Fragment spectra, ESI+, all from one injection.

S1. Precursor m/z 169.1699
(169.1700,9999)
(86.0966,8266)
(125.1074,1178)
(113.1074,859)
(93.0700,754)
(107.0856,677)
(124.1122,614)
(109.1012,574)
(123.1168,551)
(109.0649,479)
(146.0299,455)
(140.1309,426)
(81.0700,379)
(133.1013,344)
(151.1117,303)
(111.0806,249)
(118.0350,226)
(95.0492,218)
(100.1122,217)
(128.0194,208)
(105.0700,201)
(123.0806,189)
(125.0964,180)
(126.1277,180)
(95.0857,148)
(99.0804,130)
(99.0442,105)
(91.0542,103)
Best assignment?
Likely formula C10H20N2 ([M+H]+, ion C10H21N2+). Confidence 0.86. Retention 394 s.
Peak formulas, by exact mass: 169.1700 C10H21N2+ precursor | 125.1074 C7H13N2+ (C3H8 lost) | 124.1122 C8H14N+ (C2H7N lost) | 123.1168 C9H15+ (CH6N2 lost) | 113.1074 C6H13N2+ (C4H8 lost) | 109.1012 C8H13+ (C2H8N2 lost) | 86.0966 C5H12N+ (C5H9N lost) | 81.0700 C6H9+ (C4H12N2 lost)

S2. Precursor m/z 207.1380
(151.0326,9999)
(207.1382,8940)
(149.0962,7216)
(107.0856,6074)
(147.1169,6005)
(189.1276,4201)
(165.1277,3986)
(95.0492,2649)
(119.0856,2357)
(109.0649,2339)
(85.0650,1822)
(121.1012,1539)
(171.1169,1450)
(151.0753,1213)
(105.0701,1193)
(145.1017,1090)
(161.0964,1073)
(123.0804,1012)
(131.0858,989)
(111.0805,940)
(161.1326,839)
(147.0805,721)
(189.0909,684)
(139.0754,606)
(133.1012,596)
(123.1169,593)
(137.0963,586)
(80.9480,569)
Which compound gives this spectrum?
Ion formula C13H19O2+; adduct and structure open. Confidence 1.00. Retention 415 s.
Peak formulas, by exact mass: 207.1382 C13H19O2+ precursor | 189.1276 C13H17O+ (H2O lost) | 171.1169 C13H15+ (2 H2O lost) | 165.1277 C11H17O+ (C2H2O lost) | 161.1326 C12H17+ (CH2O2 lost) | 161.0964 C11H13O+ (C2H6O lost) | 151.0753 C9H11O2+ (C4H8 lost) | 149.0962 C10H13O+ (C3H6O lost) | 147.1169 C11H15+ (C2H4O2 lost) | 147.0805 C10H11O+ (C3H8O lost) | 145.1017 C11H13+ (C2H6O2 lost) | 139.0754 C8H11O2+ (C5H8 lost) | 137.0963 C9H13O+ (C4H6O lost) | 133.1012 C10H13+ (C3H6O2 lost) | 131.0858 C10H11+ (C3H8O2 lost) | 123.1169 C9H15+ (C4H4O2 lost) | 123.0804 C8H11O+ (C5H8O lost) | 121.1012 C9H13+ (C4H6O2 lost) | 119.0856 C9H11+ (C4H8O2 lost) | 111.0805 C7H11O+ (C6H8O lost) | 109.0649 C7H9O+ (C6H10O lost) | 107.0856 C8H11+ | 105.0701 C8H9+ | 95.0492 C6H7O+ | 85.0650 C5H9O+

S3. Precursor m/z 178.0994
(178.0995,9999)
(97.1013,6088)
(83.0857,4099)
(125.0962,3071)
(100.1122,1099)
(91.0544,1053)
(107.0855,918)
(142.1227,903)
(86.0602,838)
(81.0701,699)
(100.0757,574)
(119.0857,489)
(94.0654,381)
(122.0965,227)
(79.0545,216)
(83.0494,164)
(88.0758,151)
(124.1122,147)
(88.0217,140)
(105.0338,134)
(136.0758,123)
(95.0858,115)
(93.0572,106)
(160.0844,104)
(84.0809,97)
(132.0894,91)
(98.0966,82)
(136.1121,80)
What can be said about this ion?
Tentatively 8-chlorooctanamide, NC(=O)CCCCCCCCl (C8H16ClNO, [M+H]+). Likely class: Fatty Acyls. Confidence 0.64. Retention 405 s.
Peak formulas, by exact mass: 178.0995 C8H17ClNO+ precursor | 142.1227 C8H16NO+ (HCl lost) | 100.1122 C6H14N+ (C2H3ClO lost) | 100.0757 C5H10NO+ (C3H7Cl lost) | 97.1013 C7H13+ (CH4ClNO lost) | 86.0602 C4H8NO+ (C4H9Cl lost) | 83.0857 C6H11+ (C2H6ClNO lost) | 81.0701 C6H9+ (C2H8ClNO lost)
Ranked candidates for C8H16ClNO [M+H]+: 8-chlorooctanamide, NC(=O)CCCCCCCCl 0.64 | not listed 0.36

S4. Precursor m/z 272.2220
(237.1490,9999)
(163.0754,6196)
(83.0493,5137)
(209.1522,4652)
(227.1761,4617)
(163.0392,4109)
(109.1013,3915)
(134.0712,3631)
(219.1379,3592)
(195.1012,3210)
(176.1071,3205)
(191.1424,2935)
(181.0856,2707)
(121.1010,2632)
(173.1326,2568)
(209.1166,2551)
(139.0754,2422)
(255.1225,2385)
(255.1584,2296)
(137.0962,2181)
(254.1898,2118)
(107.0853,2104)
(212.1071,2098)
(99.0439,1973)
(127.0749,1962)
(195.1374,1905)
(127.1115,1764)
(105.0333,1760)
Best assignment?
Tentative composition C15H30NO3+. Retention 410 s.

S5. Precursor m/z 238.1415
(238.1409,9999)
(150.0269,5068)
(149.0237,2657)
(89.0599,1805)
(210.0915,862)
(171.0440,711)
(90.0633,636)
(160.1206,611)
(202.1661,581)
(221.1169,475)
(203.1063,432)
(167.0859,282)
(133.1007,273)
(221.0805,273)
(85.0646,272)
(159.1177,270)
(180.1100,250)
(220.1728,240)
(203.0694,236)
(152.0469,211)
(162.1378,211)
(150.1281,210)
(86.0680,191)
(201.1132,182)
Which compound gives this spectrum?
Ion formula C11H21NNaO3+; adduct and structure open. Another ion of the same compound would help confirm this. Retention 398 s.

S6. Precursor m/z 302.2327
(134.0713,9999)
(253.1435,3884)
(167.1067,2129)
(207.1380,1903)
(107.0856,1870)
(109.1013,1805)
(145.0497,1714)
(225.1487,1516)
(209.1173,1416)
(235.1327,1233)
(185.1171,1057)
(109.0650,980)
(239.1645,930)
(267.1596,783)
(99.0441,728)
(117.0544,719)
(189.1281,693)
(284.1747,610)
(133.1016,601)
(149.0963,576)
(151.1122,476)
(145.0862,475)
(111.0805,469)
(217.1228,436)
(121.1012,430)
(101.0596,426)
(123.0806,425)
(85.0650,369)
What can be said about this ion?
Tentative composition C16H32NO4+. This scan alone may not settle the call. Retention 415 s.

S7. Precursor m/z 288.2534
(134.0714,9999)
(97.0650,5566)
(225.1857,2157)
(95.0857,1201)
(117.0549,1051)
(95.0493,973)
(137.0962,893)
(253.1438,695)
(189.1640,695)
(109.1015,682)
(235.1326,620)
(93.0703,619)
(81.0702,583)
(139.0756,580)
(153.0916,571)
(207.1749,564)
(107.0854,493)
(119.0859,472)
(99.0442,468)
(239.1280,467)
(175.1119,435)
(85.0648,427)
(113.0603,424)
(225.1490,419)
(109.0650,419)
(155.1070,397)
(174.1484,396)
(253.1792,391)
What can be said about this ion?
Tentative composition C16H34NO3+. Retention 396 s.

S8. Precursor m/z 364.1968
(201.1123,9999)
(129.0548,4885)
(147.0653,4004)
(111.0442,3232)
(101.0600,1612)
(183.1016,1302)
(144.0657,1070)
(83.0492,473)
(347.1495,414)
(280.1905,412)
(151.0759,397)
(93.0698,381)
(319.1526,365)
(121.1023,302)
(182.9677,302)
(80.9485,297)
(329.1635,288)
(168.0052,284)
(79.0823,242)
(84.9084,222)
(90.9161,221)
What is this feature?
Tentatively 6-[4-(5-carboxypentanoyloxy)butoxy]-6-oxohexanoic acid, O=C(O)CCCCC(=O)OCCCCOC(=O)CCCCC(=O)O (C16H26O8, [M+NH4]+). Likely class: Carboxylic acids and derivatives. Confidence 0.62. Retention 402 s.
Peak formulas, by exact mass: 201.1123 C10H17O4+ | 183.1016 C10H15O3+ | 147.0653 C6H11O4+ | 129.0548 C6H9O3+ | 111.0442 C6H7O2+ | 101.0600 C5H9O2+ | 83.0492 C5H7O+
Ranked candidates for C16H26O8 [M+NH4]+: 6-[4-(5-carboxypentanoyloxy)butoxy]-6-oxohexanoic acid, O=C(O)CCCCC(=O)OCCCCOC(=O)CCCCC(=O)O 0.62 | 6-[3-(5-carboxypentanoyloxy)butoxy]-6-oxohexanoic acid, CC(CCOC(=O)CCCCC(=O)O)OC(=O)CCCCC(=O)O 0.15 | not listed 0.23

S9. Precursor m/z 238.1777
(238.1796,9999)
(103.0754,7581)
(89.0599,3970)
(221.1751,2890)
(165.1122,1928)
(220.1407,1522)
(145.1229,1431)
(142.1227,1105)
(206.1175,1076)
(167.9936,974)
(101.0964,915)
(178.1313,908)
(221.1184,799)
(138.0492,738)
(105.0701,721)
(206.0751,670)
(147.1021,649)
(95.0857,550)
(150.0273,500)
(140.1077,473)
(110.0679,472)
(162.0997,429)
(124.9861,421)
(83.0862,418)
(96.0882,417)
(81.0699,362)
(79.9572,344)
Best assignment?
Likely formula C12H25NO2 ([M+Na]+, ion C12H25NNaO2+). Another ion of the same compound would help confirm this. Confidence 0.83. Retention 411 s.
Peak formulas, by exact mass: 238.1796 C12H25NNaO2+ precursor | 145.1229 C8H17O2+ (C4H8NNa lost) | 142.1227 C8H16NO+ (C4H9NaO lost) | 140.1077 C8H14NO+ (C4H11NaO lost) | 105.0701 C8H9+ | 103.0754 C5H11O2+ | 101.0964 C6H13O+ | 95.0857 C7H11+ | 83.0862 C6H11+ | 81.0699 C6H9+

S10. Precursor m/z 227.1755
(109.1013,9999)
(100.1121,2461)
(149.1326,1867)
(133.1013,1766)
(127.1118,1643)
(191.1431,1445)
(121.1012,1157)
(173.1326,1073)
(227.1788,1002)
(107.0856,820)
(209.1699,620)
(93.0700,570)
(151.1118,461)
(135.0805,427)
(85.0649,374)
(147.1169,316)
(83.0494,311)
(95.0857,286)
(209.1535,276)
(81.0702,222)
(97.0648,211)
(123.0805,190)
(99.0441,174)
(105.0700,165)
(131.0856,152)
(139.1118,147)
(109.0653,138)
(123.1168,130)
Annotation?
Tentative composition C12H23N2O2+. Confidence 0.67. Retention 409 s.
Peak formulas, by exact mass: 151.1118 C10H15O+ (C2H8N2O lost) | 149.1326 C11H17+ (CH6N2O2 lost) | 135.0805 C9H11O+ (C3H12N2O lost) | 133.1013 C10H13+ (C2H10N2O2 lost) | 127.1118 C8H15O+ | 121.1012 C9H13+ | 109.1013 C8H13+ | 107.0856 C8H11+ | 100.1121 C6H14N+ | 93.0700 C7H9+
Ranked candidates for C12H22N2O2 [M+H]+: 1,8-diazacyclotetradecane-2,7-dione, O=C1CCCCC(=O)NCCCCCCN1 0.10 | not listed 0.90

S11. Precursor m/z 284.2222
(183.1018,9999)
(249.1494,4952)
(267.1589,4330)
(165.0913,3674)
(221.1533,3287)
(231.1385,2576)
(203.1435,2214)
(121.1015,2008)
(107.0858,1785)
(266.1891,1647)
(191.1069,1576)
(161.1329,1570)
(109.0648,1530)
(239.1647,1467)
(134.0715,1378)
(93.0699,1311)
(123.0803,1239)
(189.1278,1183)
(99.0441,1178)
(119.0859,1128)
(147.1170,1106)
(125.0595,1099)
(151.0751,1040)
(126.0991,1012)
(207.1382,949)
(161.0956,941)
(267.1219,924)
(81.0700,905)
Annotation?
Tentative composition C16H30NO3+. Confidence 0.75. Retention 409 s.
Peak formulas, by exact mass: 239.1647 C14H23O3+ (C2H7N lost) | 221.1533 C14H21O2+ (C2H9NO lost) | 207.1382 C13H19O2+ (C3H11NO lost) | 203.1435 C14H19O+ (C2H11NO2 lost) | 189.1278 C13H17O+ (C3H13NO2 lost) | 183.1018 C10H15O3+ | 151.0751 C9H11O2+ | 147.1170 C11H15+ | 125.0595 C7H9O2+ | 123.0803 C8H11O+ | 121.1015 C9H13+ | 119.0859 C9H11+ | 109.0648 C7H9O+ | 107.0858 C8H11+ | 99.0441 C5H7O2+ | 93.0699 C7H9+ | 81.0700 C6H9+

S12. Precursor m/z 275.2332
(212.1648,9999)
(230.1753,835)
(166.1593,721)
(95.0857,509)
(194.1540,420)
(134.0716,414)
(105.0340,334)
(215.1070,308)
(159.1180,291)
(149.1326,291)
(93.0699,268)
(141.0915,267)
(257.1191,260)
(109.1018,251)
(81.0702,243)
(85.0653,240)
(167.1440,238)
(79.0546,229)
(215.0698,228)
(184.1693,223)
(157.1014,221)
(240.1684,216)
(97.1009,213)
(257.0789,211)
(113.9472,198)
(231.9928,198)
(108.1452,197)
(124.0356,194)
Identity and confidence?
Likely formula C14H27NO3 ([M+NH4]+, ion C14H31N2O3+). Confidence 0.72. Retention 404 s.
Peak formulas, by exact mass: 230.1753 C12H24NO3+ (C2H7N lost) | 212.1648 C12H22NO2+ (C2H9NO lost) | 194.1540 C12H20NO+ (C2H11NO2 lost) | 166.1593 C11H20N+ | 95.0857 C7H11+
Ranked candidates for C14H27NO3 [M+NH4]+: 12-(dimethylamino)-12-oxododecanoic acid, CN(C)C(=O)CCCCCCCCCCC(=O)O 0.24 | 12-(ethylamino)-12-oxododecanoic acid, CCNC(=O)CCCCCCCCCCC(=O)O 0.21 | N-Lauroylglycine, CCCCCCCCCCCC(=O)NCC(=O)O 0.03 | not listed 0.52

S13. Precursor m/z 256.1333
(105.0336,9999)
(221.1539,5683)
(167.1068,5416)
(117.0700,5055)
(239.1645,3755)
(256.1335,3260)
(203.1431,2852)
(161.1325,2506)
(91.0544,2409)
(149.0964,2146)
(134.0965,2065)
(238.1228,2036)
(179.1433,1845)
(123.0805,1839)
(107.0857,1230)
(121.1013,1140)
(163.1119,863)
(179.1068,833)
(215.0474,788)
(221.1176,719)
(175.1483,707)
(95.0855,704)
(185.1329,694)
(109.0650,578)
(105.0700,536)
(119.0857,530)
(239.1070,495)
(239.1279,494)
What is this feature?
[M+H]+ of C16H17NO2; a weak lead is N-Benzoyl-L-phenylalaninol, O=C(NC(CO)Cc1ccccc1)c1ccccc1 or something close to it. Likely class: Benzene and substituted derivatives. Confidence 0.70. Retention 416 s.
Peak formulas, by exact mass: 256.1335 C16H18NO2+ precursor | 239.1070 C16H15O2+ (NH3 lost) | 238.1228 C16H16NO+ (H2O lost) | 185.1329 C14H17+ (C2HNO2 lost) | 179.1068 C11H15O2+ (C5H3N lost) | 167.1068 C10H15O2+ (C6H3N lost) | 163.1119 C11H15O+ (C5H3NO lost) | 149.0964 C10H13O+ | 134.0965 C9H12N+ | 123.0805 C8H11O+ | 121.1013 C9H13+ | 119.0857 C9H11+ | 117.0700 C9H9+ | 109.0650 C7H9O+ | 107.0857 C8H11+ | 105.0700 C8H9+ | 105.0336 C7H5O+ | 95.0855 C7H11+ | 91.0544 C7H7+
Ranked candidates for C16H17NO2 [M+H]+: N-Benzoyl-L-phenylalaninol, O=C(NC(CO)Cc1ccccc1)c1ccccc1 0.22 | not listed 0.78

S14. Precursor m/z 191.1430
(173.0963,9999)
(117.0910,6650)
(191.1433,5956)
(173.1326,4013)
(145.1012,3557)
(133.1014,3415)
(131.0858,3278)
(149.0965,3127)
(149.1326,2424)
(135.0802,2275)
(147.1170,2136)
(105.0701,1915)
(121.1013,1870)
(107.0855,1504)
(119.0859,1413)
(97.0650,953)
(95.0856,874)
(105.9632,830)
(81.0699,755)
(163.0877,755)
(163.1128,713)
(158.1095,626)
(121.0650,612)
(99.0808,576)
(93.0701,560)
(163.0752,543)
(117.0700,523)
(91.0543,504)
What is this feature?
Ion formula C13H19O+; adduct and structure open. Confidence 1.00. Retention 410 s.
Peak formulas, by exact mass: 191.1433 C13H19O+ precursor | 173.1326 C13H17+ (H2O lost) | 163.1128 C11H15O+ (C2H4 lost) | 149.1326 C11H17+ (C2H2O lost) | 149.0965 C10H13O+ (C3H6 lost) | 147.1170 C11H15+ (C2H4O lost) | 145.1012 C11H13+ (C2H6O lost) | 135.0802 C9H11O+ (C4H8 lost) | 133.1014 C10H13+ (C3H6O lost) | 131.0858 C10H11+ (C3H8O lost) | 121.1013 C9H13+ (C4H6O lost) | 121.0650 C8H9O+ (C5H10 lost) | 119.0859 C9H11+ (C4H8O lost) | 117.0700 C9H9+ (C4H10O lost) | 107.0855 C8H11+ (C5H8O lost) | 105.0701 C8H9+ (C5H10O lost) | 99.0808 C6H11O+ (C7H8 lost) | 97.0650 C6H9O+ (C7H10 lost) | 95.0856 C7H11+ (C6H8O lost) | 93.0701 C7H9+ (C6H10O lost) | 91.0543 C7H7+ | 81.0699 C6H9+

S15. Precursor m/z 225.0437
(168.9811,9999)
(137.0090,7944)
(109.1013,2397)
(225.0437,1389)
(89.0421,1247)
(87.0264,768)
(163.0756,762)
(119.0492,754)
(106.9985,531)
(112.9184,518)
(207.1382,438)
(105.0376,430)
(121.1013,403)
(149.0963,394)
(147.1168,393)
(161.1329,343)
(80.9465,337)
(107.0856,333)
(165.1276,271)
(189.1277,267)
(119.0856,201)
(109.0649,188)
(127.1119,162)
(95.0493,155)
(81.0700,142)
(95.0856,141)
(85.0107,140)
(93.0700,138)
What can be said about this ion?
Losses from the precursor: C4H8 to 168.9811. Candidate ion formulas, none certain: C8H9N4O2S+, score 0.10. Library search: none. Retention 413 s.

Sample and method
Source given for the study: environmental samples
Instrument: Q Exactive
Material: reef water dissolved organic matter
Setting: coral reef
Title: Moorea2021 Diel PearlJam Recharge
Accession: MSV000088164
